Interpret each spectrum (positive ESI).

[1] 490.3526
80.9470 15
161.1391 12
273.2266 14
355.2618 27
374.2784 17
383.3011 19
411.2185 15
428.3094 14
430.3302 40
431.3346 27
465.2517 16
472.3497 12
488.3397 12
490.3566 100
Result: Ion formula probably C29H48NO5+. Retention 4.0 min.

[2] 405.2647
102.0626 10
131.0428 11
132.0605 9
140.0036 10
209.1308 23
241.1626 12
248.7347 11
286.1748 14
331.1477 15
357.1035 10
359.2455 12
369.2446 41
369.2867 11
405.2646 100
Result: Ion formula probably C24H37O5+. Retention 4.1 min.

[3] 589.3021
333.1848 11 C23H25O2+
343.1677 100
344.1756 29 C22H22N3O+
346.1938 25 C22H24N3O+
348.2069 14 C22H26N3O+
406.2142 29
422.2392 15
463.2086 18 C28H31O6+
464.2238 15 C31H30NO3+
465.2198 37 C30H29N2O3+
466.2375 33 C31H32NO3+
549.1881 13
587.2808 34
589.3007 60 C33H41N4O6+ (precursor)
Result: Tentatively C=CC1=C(C)C(CC2=NC(=Cc3[nH]c(CC4NC(=O)C(C)=C4CC)c(C)c3CCC(=O)O)C(CCC(=O)O)=C2C)NC1=O (C33H40N4O6, [M+H]+). Likely class: Tetrapyrroles and derivatives. Estimated probability 0.50. Retention 4.1 min.
Structure candidates for C33H40N4O6 [M+H]+, most likely first: C=CC1=C(C)C(CC2=NC(=Cc3[nH]c(CC4NC(=O)C(C)=C4CC)c(C)c3CCC(=O)O)C(CCC(=O)O)=C2C)NC1=O 0.50; other 0.50

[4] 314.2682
85.0277 5 C4H5O2+
105.0383 4
114.1278 100 C7H16N+
115.1314 5
149.0309 5
149.0584 25
176.9396 4
197.0545 4
247.0931 4
252.1483 4
255.1461 5
276.9074 4
303.1810 8
304.1909 4
Result: Ion C18H36NO3+, likely [M+H]+ of C18H35NO3; structure open. Estimated probability 0.83. Retention 4.1 min.

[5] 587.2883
318.1665 16 C13H24N3O6+
319.0282 15
332.1755 23 C21H22N3O+
333.1754 13 C13H25N4O6+
343.1684 35 C24H23O2+
344.1745 14
346.1653 13 C19H24NO5+
346.1966 16 C15H28N3O6+
415.0532 13
462.2015 65 C26H28N3O5+
463.2104 30 C28H31O6+
464.2113 32
467.9955 13
587.2837 100 C33H39N4O6+ (precursor)
Result: Ion C33H39N4O6+, likely [M+H]+ of C33H38N4O6; structure open. This scan alone may not settle the call. Estimated probability 0.88. Retention 4.2 min.
Structure candidates for C33H38N4O6 [M+H]+, most likely first: C=CC1=C(C)C(Cc2[nH]c(C=c3[nH]c(=CC4=NC(=O)C(C)C4=CC)c(C)c3CCC(=O)O)c(CCC(=O)O)c2C)NC1=O 0.40; other 0.60

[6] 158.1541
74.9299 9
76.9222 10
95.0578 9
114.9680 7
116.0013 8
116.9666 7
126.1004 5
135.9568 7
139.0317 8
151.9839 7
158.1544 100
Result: Ion formula probably C9H20NO+. This scan alone may not settle the call. Retention 4.2 min.

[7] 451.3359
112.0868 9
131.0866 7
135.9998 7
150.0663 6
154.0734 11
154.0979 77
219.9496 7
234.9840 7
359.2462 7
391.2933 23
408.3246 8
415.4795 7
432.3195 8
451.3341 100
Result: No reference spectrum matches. No formula scored well. Low-mass fragments fit 131.0866 C10H11+. Retention 4.2 min.

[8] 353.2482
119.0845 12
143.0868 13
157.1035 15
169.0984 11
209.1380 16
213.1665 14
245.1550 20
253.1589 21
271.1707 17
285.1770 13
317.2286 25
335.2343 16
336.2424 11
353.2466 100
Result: Ion formula probably C24H33O2+. Retention 4.2 min.

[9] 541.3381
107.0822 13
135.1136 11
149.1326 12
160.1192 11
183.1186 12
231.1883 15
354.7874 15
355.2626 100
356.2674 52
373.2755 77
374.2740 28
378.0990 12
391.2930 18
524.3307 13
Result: Composition C29H49O9+; not identified further. Some main peaks are unassigned, so the spectrum may be mixed. Retention 4.3 min.

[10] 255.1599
109.0985 11
133.0691 11
167.1432 12 C11H19O+ (C3H4O3 lost)
172.0887 9
186.0135 8
191.1497 10
193.1612 16
195.0099 11
195.0929 8
195.1372 100 C12H19O2+ (C2H4O2 lost)
196.1423 29
209.0972 8
237.1467 10 C14H21O3+ (H2O lost)
255.1594 59 C14H23O4+ (precursor)
Result: Ion formula probably C14H23O4+. This scan alone may not settle the call. Estimated probability 0.81. Retention 4.3 min.

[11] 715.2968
180.1033 13
297.1273 70
299.1433 40
328.1534 12 C19H22NO4+
338.1469 11
481.5130 12
583.2545 100 C33H35N4O6+
584.2587 69
585.2668 13
587.2917 11
622.0501 24
712.3321 11
712.3640 11
715.3021 25 C38H43N4O10+ (precursor)
Result: Ion C38H43N4O10+, likely [M+H]+ of C38H42N4O10; structure open. This scan alone may not settle the call. Estimated probability 0.86. Retention 4.3 min.

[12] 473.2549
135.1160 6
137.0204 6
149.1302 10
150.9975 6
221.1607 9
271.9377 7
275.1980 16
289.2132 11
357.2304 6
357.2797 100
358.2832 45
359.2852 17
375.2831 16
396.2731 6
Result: Ion C24H41O7S+, likely [M+H]+ of C24H40O7S; structure open. Retention 4.4 min.

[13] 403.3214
129.0909 15 C7H13O2+
145.1025 17
161.1343 9
175.1465 8
213.1642 7 C16H21+
227.1842 8
253.1926 7
254.2008 7
349.2878 7 C26H37+ (3 H2O lost)
367.2960 18
385.3112 100 C26H41O2+ (H2O lost)
386.3162 19
387.3087 12
403.3224 46 C26H43O3+ (precursor)
Result: [M+H-2H2O]+ of C26H46O5; a weak lead is CC(CCC(O)CCO)C1CCC2C3C(O)CC4CC(O)CCC4(C)C3CC(O)C12C or something close to it. Estimated probability 0.63. Retention 4.5 min.

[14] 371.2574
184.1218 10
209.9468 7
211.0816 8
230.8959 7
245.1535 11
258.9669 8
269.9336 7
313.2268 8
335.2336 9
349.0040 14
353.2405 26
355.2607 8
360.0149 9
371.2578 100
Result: Ion formula probably C24H35O3+. Retention 4.5 min.

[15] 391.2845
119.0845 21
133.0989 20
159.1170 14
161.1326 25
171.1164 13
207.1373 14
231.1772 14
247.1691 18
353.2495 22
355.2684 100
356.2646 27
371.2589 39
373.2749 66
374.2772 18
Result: Composition C24H39O4+; not identified further. This scan alone may not settle the call. Retention 4.5 min.

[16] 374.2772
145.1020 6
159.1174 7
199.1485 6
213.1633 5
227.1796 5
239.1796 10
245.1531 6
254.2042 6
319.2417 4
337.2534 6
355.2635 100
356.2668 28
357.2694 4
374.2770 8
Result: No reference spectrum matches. No formula scored well. Low-mass fragments fit 159.1174 C12H15+, 145.1020 C11H13+. Retention 4.6 min.

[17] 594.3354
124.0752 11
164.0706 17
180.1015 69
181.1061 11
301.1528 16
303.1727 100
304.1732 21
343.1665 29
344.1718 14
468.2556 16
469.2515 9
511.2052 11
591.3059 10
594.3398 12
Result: Ion C33H45N4O6+, likely [M+H]+ of C33H44N4O6; structure open. The selected precursor is its M+1 isotope peak. Estimated probability 0.79. Retention 4.7 min.

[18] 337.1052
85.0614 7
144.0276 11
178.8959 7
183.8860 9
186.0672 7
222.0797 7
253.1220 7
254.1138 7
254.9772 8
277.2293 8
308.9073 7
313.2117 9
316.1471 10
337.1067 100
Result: Ion formula probably C18H18NaO5+. Another ion of the same compound would help confirm this. Retention 4.7 min.

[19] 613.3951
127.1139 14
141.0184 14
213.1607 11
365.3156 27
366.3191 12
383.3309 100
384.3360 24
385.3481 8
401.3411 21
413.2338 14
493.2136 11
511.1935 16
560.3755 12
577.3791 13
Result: Ion C33H57O10+, likely [M+H]+ of C33H56O10; structure open. Retention 4.8 min.

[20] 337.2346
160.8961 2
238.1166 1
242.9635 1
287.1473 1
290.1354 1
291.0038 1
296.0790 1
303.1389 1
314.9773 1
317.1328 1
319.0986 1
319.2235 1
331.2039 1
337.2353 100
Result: Ion formula probably C20H33O4+. This scan alone may not settle the call. Retention 4.9 min.

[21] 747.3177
198.8034 6
209.0046 6 C4H5N2O8+
225.1060 6
239.1207 6
240.1274 9
299.1378 100 C17H19N2O3+
300.1439 23
301.1471 6
330.9466 6
461.1910 41
462.1945 17
585.2733 10
643.2291 8 C35H35N2O10+
645.8564 6
Result: Ion formula probably C39H47N4O11+. This scan alone may not settle the call. Estimated probability 0.66. Retention 4.9 min.
Structure candidates for C39H46N4O11 [M+H]+, most likely first: C=CC1=C(C)C(=Cc2[nH]c(Cc3[nH]c(C=C4NC(=O)C(C)=C4C=C)c(C)c3CCC(=O)OCC3OC(O)C(O)C(O)C3O)c(CCC(=O)O)c2C)NC1=O 0.25; C=CC1=C(C)C(=Cc2[nH]c(Cc3[nH]c(C=C4NC(=O)C(C)=C4C=C)c(C)c3CCC(=O)O)c(CCC(=O)OC3OC(CO)C(O)C(O)C3O)c2C)NC1=O 0.05; other 0.70

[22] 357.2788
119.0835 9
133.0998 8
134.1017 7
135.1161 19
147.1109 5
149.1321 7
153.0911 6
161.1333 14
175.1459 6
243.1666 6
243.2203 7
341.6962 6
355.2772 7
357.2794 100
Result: Ion formula probably C24H37O2+. Retention 4.9 min.

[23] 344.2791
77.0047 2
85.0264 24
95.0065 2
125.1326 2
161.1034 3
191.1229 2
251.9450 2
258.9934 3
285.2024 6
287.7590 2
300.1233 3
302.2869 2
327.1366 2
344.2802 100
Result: Composition C19H38NO4+; not identified further. Retention 5.0 min.

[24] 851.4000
149.0107 4
273.1141 4 C16H17O4+
281.9056 4
321.0371 4
437.0964 4
437.1485 13 C30H22NaO2+
437.1949 100
438.1933 19
439.1909 5
522.0713 4
622.0303 7
705.3342 5 C42H50NaO8+
780.4534 4
847.2437 5
Result: Ion formula probably C48H60NaO12+. This scan alone may not settle the call. Estimated probability 0.77. Retention 5.0 min.

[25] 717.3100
84.0794 5 C5H10N+
271.1464 13 C21H19+
299.1407 100
300.1445 17
301.1483 6
431.1758 31
569.2629 5
585.2669 15
586.2722 8
590.5947 5
652.0449 5
664.9709 6
714.3809 5
717.3065 8 C38H45N4O10+ (precursor)
Result: Ion formula probably C38H45N4O10+. This scan alone may not settle the call. Estimated probability 0.70. Retention 5.1 min.
Structure candidates for C38H44N4O10 [M+H]+, most likely first: C=CC1=C(C)C(=Cc2[nH]c(Cc3[nH]c(C=C4NC(=O)C(C)=C4C=C)c(C)c3CCC(=O)O)c(CCC(=O)OC3OCC(O)C(O)C3O)c2C)NC1=O 0.25; other 0.75

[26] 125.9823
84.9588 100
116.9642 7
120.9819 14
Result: Probably not a sample metabolite as such: calcium adduct ion, CaC3H4NO2+. Estimated probability 0.89. Retention 5.1 min.

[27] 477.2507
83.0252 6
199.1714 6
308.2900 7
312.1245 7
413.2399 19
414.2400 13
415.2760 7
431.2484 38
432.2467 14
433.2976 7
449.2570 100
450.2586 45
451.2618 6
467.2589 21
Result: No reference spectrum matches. No formula scored well. Precursor loses CO to 449.2570. Low-mass fragments fit 83.0252 C3H3N2O+. Retention 5.2 min.

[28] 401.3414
95.0867 10 C7H11+
127.1124 40 C8H15O+
135.1155 10 C10H15+
147.1173 7 C11H15+
149.1358 8
159.0302 6
161.1330 12 C12H17+
215.1818 12
243.2165 8
257.2310 8
365.3179 25 C27H41+ (2 H2O lost)
383.3331 100 C27H43O+ (H2O lost)
384.3303 37
401.3401 11 C27H45O2+ (precursor)
Result: [M+H]+ of C27H44O2; a weak lead is 24-oxocholesterol (LMST01010133), CC(C)C(=O)CCC(C)C1CCC2C3CC=C4CC(O)CCC4(C)C3CCC12C or something close to it. Estimated probability 0.55. Retention 5.3 min.
Structure candidates for C27H44O2 [M+H]+, most likely first: 24-oxocholesterol (LMST01010133), CC(C)C(=O)CCC(C)C1CCC2C3CC=C4CC(O)CCC4(C)C3CCC12C 0.26; other 0.74

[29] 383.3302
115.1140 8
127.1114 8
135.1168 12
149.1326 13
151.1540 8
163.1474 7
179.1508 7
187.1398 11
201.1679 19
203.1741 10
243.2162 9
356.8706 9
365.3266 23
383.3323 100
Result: Composition C27H43O+; not identified further. This scan alone may not settle the call. Retention 5.3 min.

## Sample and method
Sample origin: Homo sapiens
MS platform: impact
Study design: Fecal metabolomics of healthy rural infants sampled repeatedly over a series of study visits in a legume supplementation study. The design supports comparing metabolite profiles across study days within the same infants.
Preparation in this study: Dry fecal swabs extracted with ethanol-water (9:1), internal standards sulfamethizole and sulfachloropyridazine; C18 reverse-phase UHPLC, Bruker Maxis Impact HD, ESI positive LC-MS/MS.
Time: day 18
Clinical group: healthy
Method: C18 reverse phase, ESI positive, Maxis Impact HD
Extract: ethanol-water (9:1)
Material: feces
Data set: Malawi Legume Study
